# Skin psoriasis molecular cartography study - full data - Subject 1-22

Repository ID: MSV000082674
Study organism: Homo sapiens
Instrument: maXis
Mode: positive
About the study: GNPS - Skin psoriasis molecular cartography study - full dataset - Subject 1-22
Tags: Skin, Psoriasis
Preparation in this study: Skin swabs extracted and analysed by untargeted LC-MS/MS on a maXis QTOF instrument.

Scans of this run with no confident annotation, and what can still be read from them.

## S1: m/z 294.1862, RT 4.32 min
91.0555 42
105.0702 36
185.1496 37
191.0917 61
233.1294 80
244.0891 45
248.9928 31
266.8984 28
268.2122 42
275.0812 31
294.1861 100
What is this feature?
Best ion formula, uncertain: C20H24NO+. Much of the strong signal is not assigned to this ion.

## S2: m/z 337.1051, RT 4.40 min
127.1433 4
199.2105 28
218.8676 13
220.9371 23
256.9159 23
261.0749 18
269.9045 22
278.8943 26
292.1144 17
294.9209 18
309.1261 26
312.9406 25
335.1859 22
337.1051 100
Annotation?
Best ion formula, uncertain: C18H18NaO5+. Another ion of the same compound would help confirm this. Much of the strong signal is not assigned to this ion.

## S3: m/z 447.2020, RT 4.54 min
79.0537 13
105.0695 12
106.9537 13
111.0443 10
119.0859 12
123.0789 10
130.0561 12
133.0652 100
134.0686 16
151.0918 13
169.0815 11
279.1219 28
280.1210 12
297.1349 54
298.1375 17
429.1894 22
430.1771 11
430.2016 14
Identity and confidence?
Best ion formula, uncertain: C24H31O8+. A better scan would help confirm this. (p = 0.79).
Peak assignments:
  79.0537: C6H7+
  105.0695: C8H9+
  111.0443: C6H7O2+
  119.0859: C9H11+
  133.0652: C9H9O+
  279.1219: C15H19O5+ (loss of C9H12O3)
  297.1349: C15H21O6+ (loss of C9H10O2)
  429.1894: C24H29O7+ (loss of H2O)

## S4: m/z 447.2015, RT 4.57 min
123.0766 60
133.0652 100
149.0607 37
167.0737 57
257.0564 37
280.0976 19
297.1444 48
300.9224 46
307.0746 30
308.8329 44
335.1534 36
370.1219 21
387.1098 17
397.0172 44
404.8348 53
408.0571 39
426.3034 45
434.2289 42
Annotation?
Best ion formula, uncertain: C22H32NaO8+. A better scan would help confirm this. Much of the strong signal is not assigned to this ion.

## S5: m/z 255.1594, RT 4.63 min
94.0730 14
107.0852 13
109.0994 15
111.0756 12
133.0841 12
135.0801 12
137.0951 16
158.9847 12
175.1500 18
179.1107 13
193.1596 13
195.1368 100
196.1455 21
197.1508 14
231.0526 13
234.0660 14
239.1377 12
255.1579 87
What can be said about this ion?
Best ion formula, uncertain: C14H23O4+.

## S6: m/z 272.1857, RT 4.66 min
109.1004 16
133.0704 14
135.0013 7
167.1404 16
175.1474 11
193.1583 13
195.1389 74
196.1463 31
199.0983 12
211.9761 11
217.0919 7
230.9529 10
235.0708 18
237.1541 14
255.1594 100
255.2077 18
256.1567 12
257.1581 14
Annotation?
Best ion formula, uncertain: C14H26NO4+. A better scan would help confirm this. (p = 0.79).
Peak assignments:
  109.1004: C8H13+ (loss of C6H13NO4)
  175.1474: C13H19+ (loss of CH7NO4)
  193.1583: C13H21O+ (loss of CH5NO3)
  195.1389: C12H19O2+ (loss of C2H7NO2)
  255.1594: C14H23O4+ (loss of NH3)

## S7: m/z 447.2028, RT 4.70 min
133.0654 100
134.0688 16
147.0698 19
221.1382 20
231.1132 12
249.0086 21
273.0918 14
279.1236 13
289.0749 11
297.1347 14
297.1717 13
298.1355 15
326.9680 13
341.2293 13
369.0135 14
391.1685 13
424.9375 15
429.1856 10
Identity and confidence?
The ion is C24H31O8+. A better scan would help confirm this.

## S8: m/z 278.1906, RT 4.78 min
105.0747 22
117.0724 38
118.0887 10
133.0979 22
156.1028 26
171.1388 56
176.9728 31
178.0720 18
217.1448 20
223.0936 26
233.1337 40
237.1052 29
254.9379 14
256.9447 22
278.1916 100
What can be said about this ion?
Best ion formula, uncertain: C20H24N+. Much of the strong signal is not assigned to this ion.

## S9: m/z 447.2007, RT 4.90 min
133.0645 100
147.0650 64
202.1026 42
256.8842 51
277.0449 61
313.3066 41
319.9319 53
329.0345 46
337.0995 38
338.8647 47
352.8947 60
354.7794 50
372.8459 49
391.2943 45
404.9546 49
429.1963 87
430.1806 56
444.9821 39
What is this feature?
Best ion formula, uncertain: C24H31O8+. A better scan would help confirm this. Much of the strong signal is not assigned to this ion.

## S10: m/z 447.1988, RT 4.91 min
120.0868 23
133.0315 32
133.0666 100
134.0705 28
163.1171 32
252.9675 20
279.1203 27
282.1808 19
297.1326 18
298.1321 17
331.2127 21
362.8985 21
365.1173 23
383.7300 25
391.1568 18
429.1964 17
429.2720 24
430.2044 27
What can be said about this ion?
Best ion formula, uncertain: C22H32NaO8+. Much of the strong signal is not assigned to this ion.

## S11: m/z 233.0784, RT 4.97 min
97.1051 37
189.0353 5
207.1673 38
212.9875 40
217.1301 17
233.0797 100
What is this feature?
Best ion formula, uncertain: C11H14NaO4+. A better scan would help confirm this. Much of the strong signal is not assigned to this ion.

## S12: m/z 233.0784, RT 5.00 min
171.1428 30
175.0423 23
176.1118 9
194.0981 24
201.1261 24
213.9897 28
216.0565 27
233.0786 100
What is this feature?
Best ion formula, uncertain: C11H14NaO4+. A better scan would help confirm this. Much of the strong signal is not assigned to this ion.

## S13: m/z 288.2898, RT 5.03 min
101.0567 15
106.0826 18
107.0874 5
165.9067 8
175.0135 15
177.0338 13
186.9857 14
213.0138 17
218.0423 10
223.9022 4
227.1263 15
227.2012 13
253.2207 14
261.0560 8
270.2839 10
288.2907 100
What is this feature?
Best ion formula, uncertain: C17H38NO2+. Much of the strong signal is not assigned to this ion.

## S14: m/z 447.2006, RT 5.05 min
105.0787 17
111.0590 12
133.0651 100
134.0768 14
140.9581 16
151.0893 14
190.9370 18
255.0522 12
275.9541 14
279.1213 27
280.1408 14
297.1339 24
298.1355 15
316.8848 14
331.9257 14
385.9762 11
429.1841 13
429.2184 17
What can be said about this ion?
Best ion formula, uncertain: C24H31O8+. Much of the strong signal is not assigned to this ion.

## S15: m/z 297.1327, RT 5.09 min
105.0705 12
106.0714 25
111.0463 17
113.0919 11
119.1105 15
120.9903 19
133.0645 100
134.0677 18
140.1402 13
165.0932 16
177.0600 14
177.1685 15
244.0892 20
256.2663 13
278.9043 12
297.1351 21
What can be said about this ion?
Best ion formula, uncertain: C15H21O6+. Possibly formed in the source. Much of the strong signal is not assigned to this ion.

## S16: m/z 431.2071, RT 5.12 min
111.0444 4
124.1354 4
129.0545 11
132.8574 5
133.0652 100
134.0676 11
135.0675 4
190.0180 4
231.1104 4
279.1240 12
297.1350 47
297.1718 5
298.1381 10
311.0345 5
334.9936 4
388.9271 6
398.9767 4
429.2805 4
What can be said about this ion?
Best ion formula, uncertain: C24H31O7+. A better scan would help confirm this. (p = 0.86).
Peak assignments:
  129.0545: C6H9O3+
  133.0652: C9H9O+
  279.1240: C15H19O5+ (loss of C9H12O2)
  297.1350: C15H21O6+ (loss of C9H10O)

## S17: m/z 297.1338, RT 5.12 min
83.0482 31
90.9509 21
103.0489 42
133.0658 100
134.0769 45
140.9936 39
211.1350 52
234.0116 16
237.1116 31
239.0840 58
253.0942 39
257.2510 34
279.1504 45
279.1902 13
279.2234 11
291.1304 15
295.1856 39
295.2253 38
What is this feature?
Losses from the precursor: C2H4O2 to 237.1116, C3H2O3 to 211.1350.

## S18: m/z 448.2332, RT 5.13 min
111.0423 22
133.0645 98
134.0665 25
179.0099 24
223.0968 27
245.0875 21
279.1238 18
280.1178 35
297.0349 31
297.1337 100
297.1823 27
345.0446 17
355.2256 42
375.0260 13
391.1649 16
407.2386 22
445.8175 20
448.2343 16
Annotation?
Best ion formula, uncertain: C24H34NO7+. Another ion of the same compound would help confirm this. (p = 0.60).
Peak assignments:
  133.0645: C9H9O+
  223.0968: C12H15O4+
  245.0875: C10H15NO6+•
  279.1238: C15H19O5+ (loss of C9H15NO2)
  280.1178: C14H18NO5+ (loss of C10H16O2)
  297.1337: C15H21O6+ (loss of C9H13NO)
  297.1823: C20H25O2+ (loss of C4H9NO5)
  355.2256: C23H31O3+ (loss of CH3NO4)
  391.1649: C20H25NO7+•
  448.2343: C24H34NO7+ (precursor)

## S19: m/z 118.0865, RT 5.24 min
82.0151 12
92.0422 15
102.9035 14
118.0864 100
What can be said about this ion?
Best ion formula, uncertain: C5H12NO2+.

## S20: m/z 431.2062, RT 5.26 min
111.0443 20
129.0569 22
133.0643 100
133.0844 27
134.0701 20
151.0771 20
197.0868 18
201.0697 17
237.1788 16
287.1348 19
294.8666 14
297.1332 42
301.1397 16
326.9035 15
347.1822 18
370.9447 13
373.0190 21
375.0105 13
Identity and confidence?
Best ion formula, uncertain: C24H31O7+.

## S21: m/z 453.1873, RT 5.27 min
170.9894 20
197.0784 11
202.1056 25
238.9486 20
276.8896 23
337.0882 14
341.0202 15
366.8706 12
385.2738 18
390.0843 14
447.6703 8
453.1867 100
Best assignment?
Best ion formula, uncertain: C24H30NaO7+. Another ion of the same compound would help confirm this.

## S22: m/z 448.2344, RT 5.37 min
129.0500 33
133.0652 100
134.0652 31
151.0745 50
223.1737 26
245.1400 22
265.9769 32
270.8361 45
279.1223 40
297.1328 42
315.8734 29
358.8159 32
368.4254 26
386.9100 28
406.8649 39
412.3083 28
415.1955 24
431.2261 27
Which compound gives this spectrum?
Best ion formula, uncertain: C24H34NO7+. Another ion of the same compound would help confirm this. Much of the strong signal is not assigned to this ion.

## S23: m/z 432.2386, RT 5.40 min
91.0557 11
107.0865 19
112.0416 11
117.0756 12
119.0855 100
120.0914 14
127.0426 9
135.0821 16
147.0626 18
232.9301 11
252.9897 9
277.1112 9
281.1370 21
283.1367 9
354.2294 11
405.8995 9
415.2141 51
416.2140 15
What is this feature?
Best ion formula, uncertain: C24H34NO6+. (p = 0.65).
Peak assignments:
  107.0865: C8H11+
  119.0855: C9H11+
  281.1370: C15H21O5+ (loss of C9H13NO)
  415.2141: C24H31O6+ (loss of NH3)

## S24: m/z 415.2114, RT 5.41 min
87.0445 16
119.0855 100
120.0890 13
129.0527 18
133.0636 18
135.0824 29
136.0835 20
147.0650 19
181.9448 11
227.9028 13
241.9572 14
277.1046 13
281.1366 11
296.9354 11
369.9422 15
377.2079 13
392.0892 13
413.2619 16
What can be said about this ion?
Best ion formula, uncertain: C24H31O6+. Much of the strong signal is not assigned to this ion.

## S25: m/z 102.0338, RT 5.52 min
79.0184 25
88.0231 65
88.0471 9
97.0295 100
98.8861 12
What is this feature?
Unknown.
